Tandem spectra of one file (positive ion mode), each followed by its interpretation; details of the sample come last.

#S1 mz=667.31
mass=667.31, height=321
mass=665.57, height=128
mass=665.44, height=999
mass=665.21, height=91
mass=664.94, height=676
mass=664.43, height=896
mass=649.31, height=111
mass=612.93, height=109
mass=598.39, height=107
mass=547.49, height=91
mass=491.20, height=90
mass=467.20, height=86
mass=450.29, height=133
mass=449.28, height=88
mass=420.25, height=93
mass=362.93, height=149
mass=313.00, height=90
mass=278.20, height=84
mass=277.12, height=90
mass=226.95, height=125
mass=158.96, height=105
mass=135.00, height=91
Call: Composition C38H43N4O7+; not identified further. This scan alone may not settle the call. Eluted at 7.3 min.

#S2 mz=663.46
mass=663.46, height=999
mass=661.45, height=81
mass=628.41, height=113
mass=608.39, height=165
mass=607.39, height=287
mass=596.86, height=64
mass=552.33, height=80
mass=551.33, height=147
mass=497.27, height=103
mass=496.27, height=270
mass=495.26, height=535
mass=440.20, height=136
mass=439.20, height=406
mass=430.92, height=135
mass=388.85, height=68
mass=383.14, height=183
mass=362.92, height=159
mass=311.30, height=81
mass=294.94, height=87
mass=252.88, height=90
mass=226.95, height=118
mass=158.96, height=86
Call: Ion C42H64O4P+, likely [M+H]+ of C42H63O4P; structure open. (p = 0.78). Eluted at 9.2 min.
Possible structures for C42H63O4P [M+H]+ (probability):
  Tris(2,4-di-tert-butylphenyl)phosphate, CC(C)(C)c1ccc(OP(=O)(Oc2ccc(C(C)(C)C)cc2C(C)(C)C)Oc2ccc(C(C)(C)C)cc2C(C)(C)C)c(C(C)(C)C)c1: 0.41
  CC(C)(C)c1cc(OP(=O)(Oc2ccc(C(C)(C)C)cc2C(C)(C)C)Oc2ccc(C(C)(C)C)cc2C(C)(C)C)cc(C(C)(C)C)c1: 0.04
  tris(2,6-ditert-butylphenyl) phosphate, CC(C)(C)c1cccc(C(C)(C)C)c1OP(=O)(Oc1c(C(C)(C)C)cccc1C(C)(C)C)Oc1c(C(C)(C)C)cccc1C(C)(C)C: 0.04
  tris(2,5-ditert-butylphenyl) phosphate, CC(C)(C)c1ccc(C(C)(C)C)c(OP(=O)(Oc2cc(C(C)(C)C)ccc2C(C)(C)C)Oc2cc(C(C)(C)C)ccc2C(C)(C)C)c1: 0.04
  something else: 0.47

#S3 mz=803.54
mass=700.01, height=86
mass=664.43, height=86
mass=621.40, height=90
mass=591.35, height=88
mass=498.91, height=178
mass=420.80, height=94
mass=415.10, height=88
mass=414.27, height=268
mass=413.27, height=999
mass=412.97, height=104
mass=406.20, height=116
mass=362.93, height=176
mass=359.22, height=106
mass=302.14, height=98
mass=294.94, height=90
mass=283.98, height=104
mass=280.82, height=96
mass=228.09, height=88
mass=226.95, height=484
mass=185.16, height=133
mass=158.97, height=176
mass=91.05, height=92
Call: Best ion formula, uncertain: C48H76NaO8+. Eluted at 7.4 min.

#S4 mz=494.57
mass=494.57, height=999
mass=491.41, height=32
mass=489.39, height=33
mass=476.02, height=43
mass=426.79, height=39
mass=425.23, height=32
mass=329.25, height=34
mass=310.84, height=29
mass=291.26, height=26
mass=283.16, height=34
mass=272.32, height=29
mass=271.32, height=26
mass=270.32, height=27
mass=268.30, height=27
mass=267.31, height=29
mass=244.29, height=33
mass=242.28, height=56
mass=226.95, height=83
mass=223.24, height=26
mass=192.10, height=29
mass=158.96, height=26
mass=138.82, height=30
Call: Best ion formula, uncertain: C34H72N+. The call may need more than this one scan. Eluted at 7.3 min.

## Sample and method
Sample origin: Cyanobacteria
Instrument: maXis
Preparation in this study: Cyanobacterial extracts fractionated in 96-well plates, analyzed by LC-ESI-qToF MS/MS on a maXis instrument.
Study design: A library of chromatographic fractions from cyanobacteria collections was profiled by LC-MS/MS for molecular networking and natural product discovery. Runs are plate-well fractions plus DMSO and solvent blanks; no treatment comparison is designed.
Method: LC-ESI-qToF MS/MS, maXis
Study: Cyanobacteria
